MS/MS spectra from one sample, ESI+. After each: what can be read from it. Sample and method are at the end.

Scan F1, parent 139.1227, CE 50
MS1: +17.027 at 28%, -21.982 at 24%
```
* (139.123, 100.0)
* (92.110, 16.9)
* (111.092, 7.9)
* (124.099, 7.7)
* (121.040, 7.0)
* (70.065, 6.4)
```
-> Ion C8H15N2+, likely [M+H]+ of C8H14N2; structure open. RT = 864 s

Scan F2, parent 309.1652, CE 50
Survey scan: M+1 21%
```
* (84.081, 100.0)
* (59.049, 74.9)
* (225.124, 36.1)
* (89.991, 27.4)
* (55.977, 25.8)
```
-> Ion formula C12H25N2O7+; adduct and structure open. This scan alone may not settle the call. RT = 861 s.
Peak formulas, by exact mass: 59.049 C3H7O+ | 84.081 C5H10N+ | 225.124 C11H17N2O3+ (CH8O4 lost)
Candidates for C12H24N2O7 [M+H]+, with the chance of each: fructosyl-lysine, NC(CCCCNCC(=O)C(O)C(O)C(O)CO)C(=O)O (27%) | something else (73%)

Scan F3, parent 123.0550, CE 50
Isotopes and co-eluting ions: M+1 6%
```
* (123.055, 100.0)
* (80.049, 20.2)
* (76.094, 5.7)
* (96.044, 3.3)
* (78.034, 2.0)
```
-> Ion C6H7N2O+, likely [M+H]+ of C6H6N2O; structure open. RT = 864 s.
Peak formulas, by exact mass: 78.034 C5H4N+ (CH3NO lost) | 80.049 C5H6N+ (HNCO lost) | 96.044 C5H6NO+ (HCN lost) | 123.055 precursor
Candidates for C6H6N2O [M+H]+, with the chance of each: Nicotinamide, NC(=O)c1cccnc1 (48%) | Isonicotinamide, NC(=O)c1ccncc1 (15%) | something else (37%)

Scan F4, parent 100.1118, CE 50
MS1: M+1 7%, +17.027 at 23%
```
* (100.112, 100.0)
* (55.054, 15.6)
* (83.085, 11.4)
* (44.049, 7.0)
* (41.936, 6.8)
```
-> Ion C6H14N+, likely [M+H]+ of C6H13N; structure open. RT = 862 s.
Peak formulas, by exact mass: 44.049 C2H6N+ (C4H8 lost) | 55.054 C4H7+ (C2H7N lost) | 83.085 C6H11+ (NH3 lost) | 100.112 precursor
Candidates for C6H13N [M+H]+, with the chance of each: 1,2-dimethylcyclobutan-1-amine, CC1CCC1(C)N (15%) | Cyclohexylamine, NC1CCCCC1 (6%) | Hexamethyleneimine, C1CCCNCC1 (6%) | something else (73%)

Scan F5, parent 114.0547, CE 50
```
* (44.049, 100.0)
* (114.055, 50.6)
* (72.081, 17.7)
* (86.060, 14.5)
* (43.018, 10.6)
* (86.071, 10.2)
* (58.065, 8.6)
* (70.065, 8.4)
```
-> Ion formula C5H8NO2+; adduct and structure open. The spectrum may be mixed. RT = 863 s.
Peak formulas, by exact mass: 43.018 C2H3O+ (C3H5NO lost) | 44.049 C2H6N+ (C3H2O2 lost) | 58.065 C3H8N+ (C2O2 lost) | 70.065 C4H8N+ (CO2 lost) | 86.060 C4H8NO+ (CO lost) | 114.055 precursor
Candidates, with the chance of each: N-acetylalanine, CC(=O)NC(C)C(=O)O as [M+H-H2O]+ (27%) | 1-methylpyrrole-2,4-diol, Cn1cc(O)cc1O as [M+H]+ (4%) | something else (69%)

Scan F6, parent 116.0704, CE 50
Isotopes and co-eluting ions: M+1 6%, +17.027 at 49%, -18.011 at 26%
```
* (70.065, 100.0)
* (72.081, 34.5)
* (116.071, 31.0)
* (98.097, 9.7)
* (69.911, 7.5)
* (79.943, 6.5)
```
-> Ion C5H10NO2+, likely [M+H]+ of C5H9NO2; structure open. Class: Carboxylic acids and derivatives. RT = 864 s.
Peak formulas, by exact mass: 70.065 C4H8N+ (CH2O2 lost) | 72.081 C4H10N+ (CO2 lost) | 116.071 precursor
Candidates for C5H9NO2 [M+H]+, with the chance of each: Proline, O=C(O)C1CCCN1 (34%) | something else (66%)

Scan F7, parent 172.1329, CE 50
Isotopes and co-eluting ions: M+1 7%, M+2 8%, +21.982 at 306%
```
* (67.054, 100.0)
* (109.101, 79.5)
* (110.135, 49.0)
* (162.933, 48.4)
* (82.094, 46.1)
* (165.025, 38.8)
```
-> Ion formula C9H18NO2+; adduct and structure open. Much of the strong signal is not assigned to this ion. RT = 863 s

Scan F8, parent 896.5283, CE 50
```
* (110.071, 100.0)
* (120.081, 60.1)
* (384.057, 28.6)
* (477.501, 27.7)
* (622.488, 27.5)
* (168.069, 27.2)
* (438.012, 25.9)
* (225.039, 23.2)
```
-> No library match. Formula: undetermined. The spectrum may be mixed. RT = 865 s

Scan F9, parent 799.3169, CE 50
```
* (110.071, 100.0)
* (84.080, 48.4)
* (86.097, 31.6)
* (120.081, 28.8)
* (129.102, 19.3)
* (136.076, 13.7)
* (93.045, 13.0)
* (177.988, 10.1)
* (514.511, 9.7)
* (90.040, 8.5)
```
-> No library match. Formula: undetermined. The spectrum may be mixed. RT = 862 s

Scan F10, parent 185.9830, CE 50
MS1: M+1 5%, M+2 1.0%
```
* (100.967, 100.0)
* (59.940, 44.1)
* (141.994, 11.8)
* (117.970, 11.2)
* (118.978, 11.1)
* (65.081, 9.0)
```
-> Reads as inorganic or metal-containing ion. RT = 865 s

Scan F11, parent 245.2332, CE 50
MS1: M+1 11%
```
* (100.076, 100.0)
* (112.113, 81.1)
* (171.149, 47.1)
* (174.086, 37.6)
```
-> [M+H]+ of C12H28N4O; best candidate, uncertain: N1-acetylspermine, CC(=O)NCCCNCCCCNCCCN. RT = 862 s.
Peak formulas, by exact mass: 100.076 C5H10NO+ | 112.113 C7H14N+ | 171.149 C9H19N2O+ (C3H10N2 lost)
Candidates for C12H28N4O [M+H]+, with the chance of each: N1-acetylspermine, CC(=O)NCCCNCCCCNCCCN (62%) | CC(=O)NCCCCNCCCNCCCN (26%) | something else (12%)

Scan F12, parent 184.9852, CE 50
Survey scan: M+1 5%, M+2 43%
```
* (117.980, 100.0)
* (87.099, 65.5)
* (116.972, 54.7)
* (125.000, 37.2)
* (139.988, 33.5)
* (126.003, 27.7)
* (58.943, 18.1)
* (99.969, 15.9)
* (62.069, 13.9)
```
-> Reads as inorganic or metal-containing ion. This scan alone may not settle the call. RT = 865 s

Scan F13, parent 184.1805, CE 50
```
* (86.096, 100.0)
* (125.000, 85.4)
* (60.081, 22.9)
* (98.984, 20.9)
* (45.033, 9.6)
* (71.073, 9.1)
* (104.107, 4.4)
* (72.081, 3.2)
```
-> Tentative composition C10H22N3+. The spectrum may be mixed. RT = 865 s.
Peak formulas, by exact mass: 60.081 C3H10N+ | 86.096 C5H12N+ (C5H10N2 lost)

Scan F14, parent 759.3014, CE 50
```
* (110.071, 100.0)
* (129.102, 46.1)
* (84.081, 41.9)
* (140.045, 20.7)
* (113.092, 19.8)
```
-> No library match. Formula: undetermined. The spectrum may be mixed. RT = 861 s

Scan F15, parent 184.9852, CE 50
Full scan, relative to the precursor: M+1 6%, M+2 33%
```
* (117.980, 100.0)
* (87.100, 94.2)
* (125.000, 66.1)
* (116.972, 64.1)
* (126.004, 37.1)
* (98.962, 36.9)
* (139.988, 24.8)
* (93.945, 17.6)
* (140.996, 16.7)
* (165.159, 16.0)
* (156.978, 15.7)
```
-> Reads as inorganic or metal-containing ion. This scan alone may not settle the call. RT = 860 s

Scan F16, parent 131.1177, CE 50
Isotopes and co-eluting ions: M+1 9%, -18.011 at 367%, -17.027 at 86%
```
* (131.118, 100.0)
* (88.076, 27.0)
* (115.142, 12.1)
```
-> Ion C6H15N2O+, likely [M+H]+ of C6H14N2O; structure open. This scan alone may not settle the call. RT = 861 s.
Peak formulas, by exact mass: 88.076 C4H10NO+ (C2H5N lost) | 131.118 precursor
Candidates for C6H14N2O [M+H]+, with the chance of each: 1-Piperazineethanol, OCCN1CCNCC1 (23%) | something else (77%)

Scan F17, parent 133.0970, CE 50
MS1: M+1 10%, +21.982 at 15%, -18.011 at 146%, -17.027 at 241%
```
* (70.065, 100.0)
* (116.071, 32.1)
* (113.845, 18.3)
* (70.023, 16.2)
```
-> Ion C5H13N2O2+, likely [M+H]+ of C5H12N2O2; structure open. RT = 861 s.
Peak formulas, by exact mass: 70.065 C4H8N+ (CH5NO2 lost) | 116.071 C5H10NO2+ (NH3 lost)
Candidates for C5H12N2O2 [M+H]+, with the chance of each: Ornithine, NCCCC(N)C(=O)O (34%) | something else (66%)

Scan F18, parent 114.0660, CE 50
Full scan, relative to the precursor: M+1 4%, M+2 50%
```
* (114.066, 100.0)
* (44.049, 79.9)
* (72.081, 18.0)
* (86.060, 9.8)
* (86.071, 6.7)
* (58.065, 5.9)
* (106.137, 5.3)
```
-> [M+H]+ of C4H7N3O, probably Creatinine, CN1CC(=O)NC1=N. Class: Carboxylic acids and derivatives. RT = 863 s.
Peak formulas, by exact mass: 44.049 C2H6N+ (C2H2N2O lost) | 58.065 C3H8N+ (CN2O lost) | 86.071 C3H8N3+ (CO lost) | 114.066 precursor
Candidates for C4H7N3O [M+H]+, with the chance of each: Creatinine, CN1CC(=O)NC1=N (87%) | something else (13%)

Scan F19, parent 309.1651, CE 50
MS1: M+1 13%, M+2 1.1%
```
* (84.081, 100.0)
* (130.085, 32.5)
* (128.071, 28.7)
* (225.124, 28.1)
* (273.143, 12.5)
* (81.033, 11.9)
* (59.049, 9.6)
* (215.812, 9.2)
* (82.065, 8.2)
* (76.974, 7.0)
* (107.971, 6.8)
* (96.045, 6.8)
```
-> [M+H]+ of C12H24N2O7; best candidate, uncertain: fructosyl-lysine, NC(CCCCNCC(=O)C(O)C(O)C(O)CO)C(=O)O. Class: Carboxylic acids and derivatives. RT = 866 s.
Peak formulas, by exact mass: 59.049 C3H7O+ | 81.033 C5H5O+ | 82.065 C5H8N+ | 84.081 C5H10N+ | 96.045 C5H6NO+ | 128.071 C6H10NO2+ | 130.085 C6H12NO2+
Candidates for C12H24N2O7 [M+H]+, with the chance of each: fructosyl-lysine, NC(CCCCNCC(=O)C(O)C(O)C(O)CO)C(=O)O (68%) | something else (32%)

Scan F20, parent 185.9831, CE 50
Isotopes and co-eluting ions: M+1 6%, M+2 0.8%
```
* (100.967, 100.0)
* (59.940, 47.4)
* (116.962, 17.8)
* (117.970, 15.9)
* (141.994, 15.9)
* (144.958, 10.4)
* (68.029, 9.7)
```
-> Reads as inorganic or metal-containing ion. RT = 860 s

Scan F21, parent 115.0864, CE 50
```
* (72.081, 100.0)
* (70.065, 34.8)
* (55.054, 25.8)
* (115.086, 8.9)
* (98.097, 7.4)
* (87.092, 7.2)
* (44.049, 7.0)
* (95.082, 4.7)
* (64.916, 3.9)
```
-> Ion C5H11N2O+, likely [M+H]+ of C5H10N2O; structure open. The spectrum may be mixed. RT = 865 s.
Peak formulas, by exact mass: 44.049 C2H6N+ (C3H5NO lost) | 55.054 C4H7+ (CH4N2O lost) | 70.065 C4H8N+ (CH3NO lost) | 72.081 C4H10N+ (HNCO lost) | 87.092 C4H11N2+ (CO lost) | 115.086 precursor

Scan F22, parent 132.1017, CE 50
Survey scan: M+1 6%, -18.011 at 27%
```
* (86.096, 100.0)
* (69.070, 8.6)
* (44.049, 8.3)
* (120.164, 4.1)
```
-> [M+H]+ of C6H13NO2; probably Leucine, CC(C)CC(N)C(=O)O or a near isomer. Class: Carboxylic acids and derivatives. RT = 864 s.
Peak formulas, by exact mass: 44.049 C2H6N+ (C4H8O2 lost) | 69.070 C5H9+ (CH5NO2 lost) | 86.096 C5H12N+ (CH2O2 lost)
Candidates for C6H13NO2 [M+H]+, with the chance of each: Leucine, CC(C)CC(N)C(=O)O (82%) | something else (18%)

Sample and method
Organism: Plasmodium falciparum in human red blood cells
Instrument: Thermo Orbitrap Exploris 240
Dose: 41 µM
Strain: PfD7-GFP
Health: infected
Time: 12 h
Material: red blood cells
Sample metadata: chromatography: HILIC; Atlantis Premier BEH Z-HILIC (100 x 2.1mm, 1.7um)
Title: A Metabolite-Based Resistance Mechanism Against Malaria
